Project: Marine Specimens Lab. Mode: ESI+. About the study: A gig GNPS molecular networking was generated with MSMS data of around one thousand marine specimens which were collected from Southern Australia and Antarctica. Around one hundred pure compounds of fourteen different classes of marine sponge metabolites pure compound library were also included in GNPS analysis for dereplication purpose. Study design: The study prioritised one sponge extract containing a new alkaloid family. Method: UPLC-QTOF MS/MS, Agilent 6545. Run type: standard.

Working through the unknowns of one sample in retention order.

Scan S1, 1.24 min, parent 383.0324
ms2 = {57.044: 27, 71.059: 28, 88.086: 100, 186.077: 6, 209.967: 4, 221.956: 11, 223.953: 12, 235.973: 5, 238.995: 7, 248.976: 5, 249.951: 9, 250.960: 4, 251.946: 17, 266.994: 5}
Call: Low-mass fragments fit 88.086 C3H10N3+, 57.044 C2H5N2+. Formula: undetermined. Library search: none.

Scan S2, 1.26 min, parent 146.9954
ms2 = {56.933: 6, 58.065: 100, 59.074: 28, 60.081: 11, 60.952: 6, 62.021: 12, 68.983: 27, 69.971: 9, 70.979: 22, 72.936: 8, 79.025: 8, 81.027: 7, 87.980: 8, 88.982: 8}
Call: Reads as inorganic or metal-containing ion. A better scan would help confirm this. Confidence 0.76.

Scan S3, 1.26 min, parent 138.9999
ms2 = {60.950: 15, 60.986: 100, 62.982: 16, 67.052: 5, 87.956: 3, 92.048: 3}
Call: Reads as inorganic or metal-containing ion. Confidence 0.80.

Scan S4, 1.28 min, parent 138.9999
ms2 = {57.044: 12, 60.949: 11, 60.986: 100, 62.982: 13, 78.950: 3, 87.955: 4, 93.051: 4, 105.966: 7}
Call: Reads as inorganic or metal-containing ion. Confidence 0.80.

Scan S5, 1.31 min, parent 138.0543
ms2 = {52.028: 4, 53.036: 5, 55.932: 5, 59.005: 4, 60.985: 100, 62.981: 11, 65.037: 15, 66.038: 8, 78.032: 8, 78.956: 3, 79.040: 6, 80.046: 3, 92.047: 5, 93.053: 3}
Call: The ion is C7H8NO2+. A better scan would help confirm this. Much of the strong signal is not assigned to this ion.

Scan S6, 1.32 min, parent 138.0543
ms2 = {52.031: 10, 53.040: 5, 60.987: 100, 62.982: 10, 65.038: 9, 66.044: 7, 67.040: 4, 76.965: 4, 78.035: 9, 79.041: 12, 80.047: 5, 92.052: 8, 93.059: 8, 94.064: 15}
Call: The ion is C7H8NO2+. A better scan would help confirm this. Much of the strong signal is not assigned to this ion.

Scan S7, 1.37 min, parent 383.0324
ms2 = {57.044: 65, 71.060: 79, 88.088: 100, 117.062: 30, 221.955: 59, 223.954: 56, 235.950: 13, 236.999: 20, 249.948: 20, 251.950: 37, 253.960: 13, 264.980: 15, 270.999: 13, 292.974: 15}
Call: Low-mass fragments fit 88.088 C3H10N3+, 71.060 C3H7N2+, 57.044 C2H5N2+. Formula: undetermined. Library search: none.

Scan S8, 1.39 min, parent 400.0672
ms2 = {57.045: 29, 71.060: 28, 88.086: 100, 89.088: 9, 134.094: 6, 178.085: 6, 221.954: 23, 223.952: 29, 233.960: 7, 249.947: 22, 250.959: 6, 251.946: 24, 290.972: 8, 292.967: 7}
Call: Low-mass fragments fit 88.086 C3H10N3+, 71.060 C3H7N2+, 57.045 C2H5N2+. Ranked ion formulas (unconfirmed): C10H19N5O8PS+ (96% of fragment height). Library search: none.

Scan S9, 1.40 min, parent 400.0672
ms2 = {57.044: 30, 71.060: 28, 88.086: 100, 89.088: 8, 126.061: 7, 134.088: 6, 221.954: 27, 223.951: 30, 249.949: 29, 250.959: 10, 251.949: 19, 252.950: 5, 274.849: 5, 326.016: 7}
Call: Low-mass fragments fit 88.086 C3H10N3+, 71.060 C3H7N2+, 57.044 C2H5N2+. Formula: undetermined. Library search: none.

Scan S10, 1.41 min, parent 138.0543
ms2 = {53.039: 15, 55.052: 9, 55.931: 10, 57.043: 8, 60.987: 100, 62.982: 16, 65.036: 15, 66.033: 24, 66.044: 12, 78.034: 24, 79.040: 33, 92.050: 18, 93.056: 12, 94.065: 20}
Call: The ion is C7H8NO2+. A better scan would help confirm this. Much of the strong signal is not assigned to this ion.

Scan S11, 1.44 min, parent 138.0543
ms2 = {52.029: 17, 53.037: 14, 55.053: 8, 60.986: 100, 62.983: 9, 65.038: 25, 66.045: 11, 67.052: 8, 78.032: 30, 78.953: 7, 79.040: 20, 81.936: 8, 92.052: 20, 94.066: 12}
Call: The ion is C7H8NO2+. A better scan would help confirm this. Much of the strong signal is not assigned to this ion.

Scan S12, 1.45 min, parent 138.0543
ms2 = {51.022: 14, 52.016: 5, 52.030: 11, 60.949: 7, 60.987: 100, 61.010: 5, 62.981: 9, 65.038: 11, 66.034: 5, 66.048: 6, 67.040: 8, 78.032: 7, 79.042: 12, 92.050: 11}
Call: The ion is C7H8NO2+. Much of the strong signal is not assigned to this ion.

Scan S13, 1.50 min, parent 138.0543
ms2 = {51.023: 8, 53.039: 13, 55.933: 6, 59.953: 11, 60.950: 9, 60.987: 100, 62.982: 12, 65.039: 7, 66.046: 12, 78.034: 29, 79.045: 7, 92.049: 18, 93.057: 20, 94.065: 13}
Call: The ion is C7H8NO2+. Much of the strong signal is not assigned to this ion.

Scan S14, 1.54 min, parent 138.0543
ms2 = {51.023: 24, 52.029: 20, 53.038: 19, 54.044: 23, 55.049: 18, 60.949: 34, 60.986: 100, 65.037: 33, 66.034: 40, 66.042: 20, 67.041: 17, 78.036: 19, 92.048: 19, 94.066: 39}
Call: The ion is C7H8NO2+. Much of the strong signal is not assigned to this ion.

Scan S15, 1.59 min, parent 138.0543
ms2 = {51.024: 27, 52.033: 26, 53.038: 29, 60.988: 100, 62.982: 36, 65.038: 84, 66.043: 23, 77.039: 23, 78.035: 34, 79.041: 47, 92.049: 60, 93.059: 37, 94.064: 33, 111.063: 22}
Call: The ion is C7H8NO2+. Likely class: Pyridines and derivatives. Confidence 1.00.
Annotated peaks: 51.024 C4H3+; 53.038 C4H5+; 65.038 C5H5+; 77.039 C6H5+; 78.035 C5H4N+; 92.049 C6H6N+; 94.064 C6H8N+

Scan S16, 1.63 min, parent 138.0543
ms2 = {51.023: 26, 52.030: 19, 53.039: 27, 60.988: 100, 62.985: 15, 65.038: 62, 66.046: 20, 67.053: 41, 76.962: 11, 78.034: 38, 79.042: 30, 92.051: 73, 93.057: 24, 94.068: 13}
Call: The ion is C7H8NO2+. Likely class: Pyridines and derivatives. Confidence 1.00.
Annotated peaks: 51.023 C4H3+; 53.039 C4H5+; 65.038 C5H5+; 67.053 C5H7+; 78.034 C5H4N+; 92.051 C6H6N+

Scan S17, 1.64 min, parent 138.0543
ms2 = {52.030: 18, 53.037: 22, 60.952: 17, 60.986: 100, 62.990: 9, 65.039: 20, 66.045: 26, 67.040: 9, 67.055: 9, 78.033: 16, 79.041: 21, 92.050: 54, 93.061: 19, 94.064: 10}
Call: The ion is C7H8NO2+. Likely class: Pyridines and derivatives. Confidence 1.00.
Annotated peaks: 53.037 C4H5+; 65.039 C5H5+; 67.055 C5H7+; 78.033 C5H4N+; 92.050 C6H6N+; 94.064 C6H8N+

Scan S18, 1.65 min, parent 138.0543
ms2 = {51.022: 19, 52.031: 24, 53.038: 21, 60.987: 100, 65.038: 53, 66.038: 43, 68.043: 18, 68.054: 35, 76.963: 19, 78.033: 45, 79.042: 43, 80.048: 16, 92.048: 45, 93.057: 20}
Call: The ion is C7H8NO2+.

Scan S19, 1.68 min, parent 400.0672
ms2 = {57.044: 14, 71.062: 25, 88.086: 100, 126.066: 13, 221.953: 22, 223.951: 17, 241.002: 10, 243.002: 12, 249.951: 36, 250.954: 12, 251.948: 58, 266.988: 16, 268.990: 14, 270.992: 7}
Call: Low-mass fragments fit 88.086 C3H10N3+, 71.062 C3H7N2+, 57.044 C2H5N2+. Ranked ion formulas (unconfirmed): C10H19N5O8PS+ (100% of fragment height). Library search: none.

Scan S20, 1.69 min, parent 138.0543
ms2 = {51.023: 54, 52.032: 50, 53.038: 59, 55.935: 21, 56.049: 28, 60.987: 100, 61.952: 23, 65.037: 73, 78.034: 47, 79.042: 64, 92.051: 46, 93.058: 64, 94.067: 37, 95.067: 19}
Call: The ion is C7H8NO2+. Likely class: Pyridines and derivatives. Confidence 1.00.
Annotated peaks: 51.023 C4H3+; 53.038 C4H5+; 56.049 C3H6N+; 65.037 C5H5+; 78.034 C5H4N+; 92.051 C6H6N+

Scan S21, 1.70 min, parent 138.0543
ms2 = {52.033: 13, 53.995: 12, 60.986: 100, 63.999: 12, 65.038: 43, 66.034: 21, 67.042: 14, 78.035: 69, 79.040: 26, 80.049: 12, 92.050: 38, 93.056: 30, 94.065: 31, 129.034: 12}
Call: The ion is C7H8NO2+. Likely class: Pyridines and derivatives. Confidence 1.00.
Annotated peaks: 65.038 C5H5+; 66.034 C4H4N+; 78.035 C5H4N+; 80.049 C5H6N+; 92.050 C6H6N+; 94.065 C6H8N+

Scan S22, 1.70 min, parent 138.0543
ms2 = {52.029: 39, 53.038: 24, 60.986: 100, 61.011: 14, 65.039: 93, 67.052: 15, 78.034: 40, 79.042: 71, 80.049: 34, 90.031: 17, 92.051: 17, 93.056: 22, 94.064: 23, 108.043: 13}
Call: The ion is C7H8NO2+. Likely class: Pyridines and derivatives. Confidence 1.00.
Annotated peaks: 53.038 C4H5+; 65.039 C5H5+; 78.034 C5H4N+; 80.049 C5H6N+; 94.064 C6H8N+

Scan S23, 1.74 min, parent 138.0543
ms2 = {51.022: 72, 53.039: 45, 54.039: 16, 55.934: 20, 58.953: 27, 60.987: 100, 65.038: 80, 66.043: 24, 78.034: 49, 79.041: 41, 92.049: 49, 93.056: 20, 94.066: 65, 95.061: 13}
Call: The ion is C7H8NO2+. Likely class: Pyridines and derivatives. Confidence 1.00.
Annotated peaks: 51.022 C4H3+; 53.039 C4H5+; 65.038 C5H5+; 78.034 C5H4N+; 92.049 C6H6N+; 94.066 C6H8N+

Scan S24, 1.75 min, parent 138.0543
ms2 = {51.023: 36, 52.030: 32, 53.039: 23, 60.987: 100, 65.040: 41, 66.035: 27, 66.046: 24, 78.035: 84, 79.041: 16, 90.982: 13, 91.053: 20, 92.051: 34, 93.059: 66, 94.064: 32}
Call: The ion is C7H8NO2+. Confidence 1.00.
Annotated peaks: 51.023 C4H3+; 53.039 C4H5+; 66.035 C4H4N+; 78.035 C5H4N+; 92.051 C6H6N+

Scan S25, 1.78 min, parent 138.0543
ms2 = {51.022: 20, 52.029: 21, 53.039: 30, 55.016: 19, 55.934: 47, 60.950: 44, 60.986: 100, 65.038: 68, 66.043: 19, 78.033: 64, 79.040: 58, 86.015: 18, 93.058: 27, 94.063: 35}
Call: The ion is C7H8NO2+. Likely class: Pyridines and derivatives. Confidence 1.00.
Annotated peaks: 51.022 C4H3+; 53.039 C4H5+; 65.038 C5H5+; 78.033 C5H4N+

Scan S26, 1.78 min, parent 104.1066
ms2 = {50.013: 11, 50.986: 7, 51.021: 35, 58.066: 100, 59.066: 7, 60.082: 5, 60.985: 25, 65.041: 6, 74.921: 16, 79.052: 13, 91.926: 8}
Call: The ion is C5H14NO+. A better scan would help confirm this. Much of the strong signal is not assigned to this ion.

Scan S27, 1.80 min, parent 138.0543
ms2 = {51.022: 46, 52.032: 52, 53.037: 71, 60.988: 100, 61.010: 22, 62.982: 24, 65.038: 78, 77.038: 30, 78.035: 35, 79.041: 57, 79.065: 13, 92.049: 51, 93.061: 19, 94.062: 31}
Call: The ion is C7H8NO2+. Likely class: Pyridines and derivatives. Confidence 1.00.
Annotated peaks: 51.022 C4H3+; 53.037 C4H5+; 65.038 C5H5+; 77.038 C6H5+; 78.035 C5H4N+; 92.049 C6H6N+

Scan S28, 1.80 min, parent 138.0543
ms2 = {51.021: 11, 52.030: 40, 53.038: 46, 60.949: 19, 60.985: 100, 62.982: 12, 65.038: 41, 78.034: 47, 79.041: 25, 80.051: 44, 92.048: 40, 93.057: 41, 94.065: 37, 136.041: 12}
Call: The ion is C7H8NO2+. Likely class: Pyridines and derivatives. Confidence 1.00.
Annotated peaks: 53.038 C4H5+; 65.038 C5H5+; 78.034 C5H4N+; 94.065 C6H8N+

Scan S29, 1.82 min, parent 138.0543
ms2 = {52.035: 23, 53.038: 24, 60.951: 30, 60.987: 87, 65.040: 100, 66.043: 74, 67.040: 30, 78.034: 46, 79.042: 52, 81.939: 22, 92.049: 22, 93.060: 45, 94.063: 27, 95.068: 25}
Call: The ion is C7H8NO2+. A better scan would help confirm this. Much of the strong signal is not assigned to this ion.
